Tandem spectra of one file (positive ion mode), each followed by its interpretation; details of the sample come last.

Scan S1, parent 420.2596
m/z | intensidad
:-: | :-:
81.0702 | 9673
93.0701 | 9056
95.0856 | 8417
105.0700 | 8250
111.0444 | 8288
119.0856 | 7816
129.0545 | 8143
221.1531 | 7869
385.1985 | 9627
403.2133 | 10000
Likely formula C20H34O8 ([M+NH4]+, ion C20H38NO8+). A better scan would help confirm this. Eluted at 569 s.
Fragment ions: m/z 81.0702 C6H9+; m/z 93.0701 C7H9+; m/z 95.0856 C7H11+; m/z 105.0700 C8H9+; m/z 111.0444 C6H7O2+; m/z 119.0856 C9H11+; m/z 129.0545 C6H9O3+; m/z 221.1531 C14H21O2+ (loss of C6H17NO6)

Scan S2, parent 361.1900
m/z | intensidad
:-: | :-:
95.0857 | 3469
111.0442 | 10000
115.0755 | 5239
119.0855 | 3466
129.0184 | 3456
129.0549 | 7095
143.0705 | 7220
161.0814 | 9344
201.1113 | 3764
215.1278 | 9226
Fragments with one fitting formula: 161.0814 C7H13O4+, 143.0705 C7H11O3+, 129.0549 C6H9O3+, 129.0184 C5H5O4+, 119.0855 C9H11+, 115.0755 C6H11O2+, 111.0442 C6H7O2+, 95.0857 C7H11+. Eluted at 569 s.

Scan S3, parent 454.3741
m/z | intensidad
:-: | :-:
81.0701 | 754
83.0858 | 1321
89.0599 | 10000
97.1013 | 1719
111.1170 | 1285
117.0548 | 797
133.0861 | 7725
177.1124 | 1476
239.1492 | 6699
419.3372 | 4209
[M+NH4]+ of C23H48O7; a weak lead is CCCCCCCCCCCOCCOCCOCCOCCOCCOCCO or something close to it. Eluted at 569 s.
Fragment ions: m/z 81.0701 C6H9+; m/z 83.0858 C6H11+; m/z 89.0599 C4H9O2+; m/z 97.1013 C7H13+; m/z 111.1170 C8H15+; m/z 117.0548 C5H9O3+; m/z 133.0861 C6H13O3+; m/z 177.1124 C8H17O4+; m/z 239.1492 C10H23O6+; m/z 419.3372 C23H47O6+ (loss of H2O + NH3)

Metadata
Source given for the study: environmental samples
Instrument: Q Exactive
Material: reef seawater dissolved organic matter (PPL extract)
Setting: coral reef, Moorea
Extract: solid-phase extraction (PPL)
Study: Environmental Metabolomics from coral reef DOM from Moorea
